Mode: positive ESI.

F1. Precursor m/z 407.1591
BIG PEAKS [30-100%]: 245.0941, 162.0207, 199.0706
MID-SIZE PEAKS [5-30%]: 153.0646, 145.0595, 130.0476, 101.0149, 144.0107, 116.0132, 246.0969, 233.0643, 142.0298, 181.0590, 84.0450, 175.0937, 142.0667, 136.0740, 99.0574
Ion formula probably C15H27N4O7S+. Confidence 0.53. Elutes at 124 s.
Peaks:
245.0941 = C10H17N2O3S+ (C5H10N2O4 lost)
233.0643 = C9H13O7+ (C6H14N4S lost)
199.0706 = C11H9N3O+•
181.0590 = C8H9N2O3+
175.0937 = C8H15O4+
162.0207 = C5H8NO3S+
153.0646 = C7H9N2O2+
145.0595 = C5H9N2O3+
144.0107 = C5H6NO2S+
142.0667 = C7H12NS+
142.0298 = C6H8NOS+
136.0740 = C8H10NO+
130.0476 = C5H8NO3+
101.0149 = C3H5N2S+

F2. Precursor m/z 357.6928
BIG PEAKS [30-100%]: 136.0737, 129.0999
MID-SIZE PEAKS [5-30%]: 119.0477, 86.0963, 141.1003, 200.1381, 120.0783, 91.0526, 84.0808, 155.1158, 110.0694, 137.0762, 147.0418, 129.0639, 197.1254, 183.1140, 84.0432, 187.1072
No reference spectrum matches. Formula: undetermined. Fragments with one fitting formula: 129.0639 C5H9N2O2+, 110.0694 C5H8N3+, 91.0526 C7H7+, 86.0963 C5H12N+, 84.0808 C5H10N+, 84.0432 C4H6NO+. Elutes at 180 s.

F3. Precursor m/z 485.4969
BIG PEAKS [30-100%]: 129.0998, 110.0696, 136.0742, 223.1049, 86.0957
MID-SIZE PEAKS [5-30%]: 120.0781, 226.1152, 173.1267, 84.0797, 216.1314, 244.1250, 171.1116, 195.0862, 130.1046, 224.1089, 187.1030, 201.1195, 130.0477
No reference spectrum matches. Formula: undetermined. Fragments with one fitting formula: 110.0696 C5H8N3+, 86.0957 C5H12N+, 84.0797 C5H10N+. Elutes at 191 s.

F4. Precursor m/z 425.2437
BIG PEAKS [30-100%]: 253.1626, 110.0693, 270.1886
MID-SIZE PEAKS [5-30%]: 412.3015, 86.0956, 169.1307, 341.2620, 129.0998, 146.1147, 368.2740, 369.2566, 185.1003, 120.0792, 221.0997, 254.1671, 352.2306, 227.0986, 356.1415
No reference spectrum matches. Formula: undetermined. Fragments with one fitting formula: 86.0956 C5H12N+. Elutes at 213 s.

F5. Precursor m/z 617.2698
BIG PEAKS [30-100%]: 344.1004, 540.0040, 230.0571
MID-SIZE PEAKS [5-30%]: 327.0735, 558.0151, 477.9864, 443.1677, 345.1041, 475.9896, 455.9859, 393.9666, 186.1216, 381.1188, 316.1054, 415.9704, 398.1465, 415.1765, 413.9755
Ion formula probably C35H38N4NaO5+. Confidence 0.50. Elutes at 155 s.
Peaks:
415.1765 = C29H23N2O+
186.1216 = C8H16N3O2+

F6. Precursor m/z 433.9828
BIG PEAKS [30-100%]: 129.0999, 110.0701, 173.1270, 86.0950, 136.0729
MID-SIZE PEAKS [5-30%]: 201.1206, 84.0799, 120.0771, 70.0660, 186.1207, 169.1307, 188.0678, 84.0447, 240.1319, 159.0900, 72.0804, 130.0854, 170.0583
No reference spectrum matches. Formula: undetermined. Fragments with one fitting formula: 159.0900 C10H11N2+, 130.0854 C6H12NO2+, 86.0950 C5H12N+, 84.0799 C5H10N+, 72.0804 C4H10N+. Elutes at 196 s.

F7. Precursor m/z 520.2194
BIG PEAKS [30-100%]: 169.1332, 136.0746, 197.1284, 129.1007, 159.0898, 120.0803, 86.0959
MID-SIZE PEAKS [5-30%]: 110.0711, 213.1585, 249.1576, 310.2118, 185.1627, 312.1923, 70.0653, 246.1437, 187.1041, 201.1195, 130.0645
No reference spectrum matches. Formula: undetermined. Fragments with one fitting formula: 159.0898 C10H11N2+, 136.0746 C8H10NO+, 130.0645 C9H8N+, 86.0959 C5H12N+, 70.0653 C4H8N+. Elutes at 206 s.

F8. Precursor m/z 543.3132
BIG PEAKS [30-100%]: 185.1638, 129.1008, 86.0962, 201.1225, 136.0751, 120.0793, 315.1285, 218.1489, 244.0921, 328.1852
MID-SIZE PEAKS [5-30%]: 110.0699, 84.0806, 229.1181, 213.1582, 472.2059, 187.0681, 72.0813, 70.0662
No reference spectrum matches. Formula: undetermined. Fragments with one fitting formula: 136.0751 C8H10NO+, 86.0962 C5H12N+, 84.0806 C5H10N+. Elutes at 208 s.

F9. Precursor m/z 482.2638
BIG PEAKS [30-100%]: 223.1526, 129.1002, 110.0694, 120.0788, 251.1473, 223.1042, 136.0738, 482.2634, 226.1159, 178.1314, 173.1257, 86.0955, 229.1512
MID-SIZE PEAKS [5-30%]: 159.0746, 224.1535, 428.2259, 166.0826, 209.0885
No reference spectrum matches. Formula: undetermined. Fragments with one fitting formula: 159.0746 C6H11N2O3+, 110.0694 C5H8N3+, 86.0955 C5H12N+. Elutes at 187 s.

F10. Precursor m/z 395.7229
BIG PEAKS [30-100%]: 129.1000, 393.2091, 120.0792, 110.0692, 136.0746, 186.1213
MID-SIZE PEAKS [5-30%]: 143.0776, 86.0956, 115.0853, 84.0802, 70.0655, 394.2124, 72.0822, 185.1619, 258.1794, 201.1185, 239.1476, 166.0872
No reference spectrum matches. Formula: undetermined. Fragments with one fitting formula: 136.0746 C8H10NO+, 115.0853 C5H11N2O+, 86.0956 C5H12N+, 84.0802 C5H10N+. Elutes at 171 s.

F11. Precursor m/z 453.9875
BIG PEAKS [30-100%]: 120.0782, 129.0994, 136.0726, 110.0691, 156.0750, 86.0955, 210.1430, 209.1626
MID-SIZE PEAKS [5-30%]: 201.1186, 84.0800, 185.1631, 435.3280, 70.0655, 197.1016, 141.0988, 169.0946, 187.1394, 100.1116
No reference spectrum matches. Formula: undetermined. Fragments with one fitting formula: 100.1116 C6H14N+, 86.0955 C5H12N+, 84.0800 C5H10N+. Elutes at 201 s.

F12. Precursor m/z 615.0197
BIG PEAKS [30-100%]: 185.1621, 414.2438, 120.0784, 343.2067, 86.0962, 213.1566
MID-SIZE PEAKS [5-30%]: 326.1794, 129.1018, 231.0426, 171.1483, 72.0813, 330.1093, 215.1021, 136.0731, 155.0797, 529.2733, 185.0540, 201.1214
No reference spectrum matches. Formula: undetermined. Fragments with one fitting formula: 171.1483 C9H19N2O+, 86.0962 C5H12N+. Elutes at 190 s.

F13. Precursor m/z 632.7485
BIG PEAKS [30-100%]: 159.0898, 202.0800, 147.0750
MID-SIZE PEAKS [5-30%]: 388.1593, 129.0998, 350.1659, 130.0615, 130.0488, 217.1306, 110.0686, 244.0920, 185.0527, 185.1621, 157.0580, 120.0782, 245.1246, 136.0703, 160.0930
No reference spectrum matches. Formula: undetermined. Fragments with one fitting formula: 159.0898 C10H11N2+, 130.0488 C5H8NO3+. Elutes at 196 s.

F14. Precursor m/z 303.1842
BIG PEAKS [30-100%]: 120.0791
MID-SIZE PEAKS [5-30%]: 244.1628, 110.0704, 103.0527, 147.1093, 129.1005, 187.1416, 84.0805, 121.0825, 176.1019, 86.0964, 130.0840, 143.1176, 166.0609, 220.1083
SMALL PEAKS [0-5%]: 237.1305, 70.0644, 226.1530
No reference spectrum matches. Formula: undetermined. Fragments with one fitting formula: 103.0527 C8H7+, 86.0964 C5H12N+, 84.0805 C5H10N+. Elutes at 186 s.

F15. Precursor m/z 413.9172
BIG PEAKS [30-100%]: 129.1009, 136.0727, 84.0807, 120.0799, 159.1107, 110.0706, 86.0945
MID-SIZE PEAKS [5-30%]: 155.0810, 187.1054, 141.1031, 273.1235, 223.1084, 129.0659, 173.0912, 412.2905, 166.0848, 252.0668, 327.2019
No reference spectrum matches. Formula: undetermined. Fragments with one fitting formula: 86.0945 C5H12N+, 84.0807 C5H10N+. Elutes at 181 s.

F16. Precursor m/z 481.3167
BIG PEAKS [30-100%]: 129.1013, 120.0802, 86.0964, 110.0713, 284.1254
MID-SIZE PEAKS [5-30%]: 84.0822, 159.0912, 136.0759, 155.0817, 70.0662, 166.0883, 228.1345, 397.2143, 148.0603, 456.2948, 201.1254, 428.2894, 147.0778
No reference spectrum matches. Formula: undetermined. Fragments with one fitting formula: 86.0964 C5H12N+. Elutes at 207 s.

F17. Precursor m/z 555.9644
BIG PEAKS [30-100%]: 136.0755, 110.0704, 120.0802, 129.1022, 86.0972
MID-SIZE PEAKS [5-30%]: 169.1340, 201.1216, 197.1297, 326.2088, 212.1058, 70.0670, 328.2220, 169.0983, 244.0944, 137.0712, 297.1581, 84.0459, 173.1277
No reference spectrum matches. Formula: undetermined. Elutes at 208 s.

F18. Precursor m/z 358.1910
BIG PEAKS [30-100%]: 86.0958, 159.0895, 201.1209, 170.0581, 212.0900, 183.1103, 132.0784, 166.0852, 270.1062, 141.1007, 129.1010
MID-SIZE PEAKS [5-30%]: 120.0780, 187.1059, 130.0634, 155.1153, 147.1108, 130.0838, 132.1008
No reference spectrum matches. Formula: undetermined. Fragments with one fitting formula: 159.0895 C10H11N2+, 147.1108 C6H15N2O2+, 132.1008 C6H14NO2+, 130.0634 C9H8N+, 86.0958 C5H12N+. Elutes at 185 s.

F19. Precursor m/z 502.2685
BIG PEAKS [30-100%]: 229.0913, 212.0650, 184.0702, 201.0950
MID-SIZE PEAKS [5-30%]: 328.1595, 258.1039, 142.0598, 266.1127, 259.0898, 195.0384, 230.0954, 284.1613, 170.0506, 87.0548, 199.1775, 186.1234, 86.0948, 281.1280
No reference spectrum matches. Formula: undetermined. Fragments with one fitting formula: 87.0548 C3H7N2O+, 86.0948 C5H12N+. Elutes at 85 s.

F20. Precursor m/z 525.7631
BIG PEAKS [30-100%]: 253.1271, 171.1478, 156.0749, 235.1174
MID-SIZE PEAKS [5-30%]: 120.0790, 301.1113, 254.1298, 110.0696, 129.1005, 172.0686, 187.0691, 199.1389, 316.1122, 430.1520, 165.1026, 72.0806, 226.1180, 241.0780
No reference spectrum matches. Formula: undetermined. Fragments with one fitting formula: 171.1478 C9H19N2O+, 110.0696 C5H8N3+, 72.0806 C4H10N+. Elutes at 160 s.

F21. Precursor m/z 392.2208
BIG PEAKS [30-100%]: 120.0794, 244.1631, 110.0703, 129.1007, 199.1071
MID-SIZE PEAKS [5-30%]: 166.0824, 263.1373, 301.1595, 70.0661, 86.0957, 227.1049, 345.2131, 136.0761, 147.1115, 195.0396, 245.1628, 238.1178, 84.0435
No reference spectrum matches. Formula: undetermined. Fragments with one fitting formula: 86.0957 C5H12N+, 84.0435 C4H6NO+. Elutes at 152 s.

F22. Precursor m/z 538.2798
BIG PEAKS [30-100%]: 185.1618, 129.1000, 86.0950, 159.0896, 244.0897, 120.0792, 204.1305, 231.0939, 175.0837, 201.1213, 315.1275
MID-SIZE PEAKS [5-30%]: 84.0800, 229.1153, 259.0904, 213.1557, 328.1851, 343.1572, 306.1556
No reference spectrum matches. Formula: undetermined. Fragments with one fitting formula: 159.0896 C10H11N2+, 86.0950 C5H12N+, 84.0800 C5H10N+. Elutes at 197 s.

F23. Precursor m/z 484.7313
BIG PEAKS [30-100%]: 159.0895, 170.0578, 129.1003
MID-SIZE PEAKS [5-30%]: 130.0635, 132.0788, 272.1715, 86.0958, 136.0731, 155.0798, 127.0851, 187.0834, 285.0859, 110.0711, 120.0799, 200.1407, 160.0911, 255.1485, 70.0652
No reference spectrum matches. Formula: undetermined. Fragments with one fitting formula: 159.0895 C10H11N2+, 132.0788 C9H10N+, 130.0635 C9H8N+, 86.0958 C5H12N+, 70.0652 C4H8N+. Elutes at 183 s.

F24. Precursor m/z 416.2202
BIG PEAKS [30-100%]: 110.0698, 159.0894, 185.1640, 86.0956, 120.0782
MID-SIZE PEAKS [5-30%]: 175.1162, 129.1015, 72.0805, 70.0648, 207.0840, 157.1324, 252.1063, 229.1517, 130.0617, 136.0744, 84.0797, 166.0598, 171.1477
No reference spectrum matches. Formula: undetermined. Fragments with one fitting formula: 159.0894 C10H11N2+, 157.1324 C8H17N2O+, 86.0956 C5H12N+, 84.0797 C5H10N+, 72.0805 C4H10N+, 70.0648 C4H8N+. Elutes at 204 s.

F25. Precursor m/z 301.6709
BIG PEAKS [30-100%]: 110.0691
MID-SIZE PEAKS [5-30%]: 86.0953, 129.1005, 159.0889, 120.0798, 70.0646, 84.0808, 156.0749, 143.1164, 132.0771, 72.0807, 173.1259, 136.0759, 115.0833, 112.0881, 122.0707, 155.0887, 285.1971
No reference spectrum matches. Formula: undetermined. Fragments with one fitting formula: 86.0953 C5H12N+, 84.0808 C5H10N+, 72.0807 C4H10N+, 70.0646 C4H8N+. Elutes at 168 s.

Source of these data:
Sample origin: Mus musculus
MS platform: impact
Sample: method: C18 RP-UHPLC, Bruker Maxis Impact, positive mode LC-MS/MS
Keywords: GNPS, Metabolomics, mus musculus
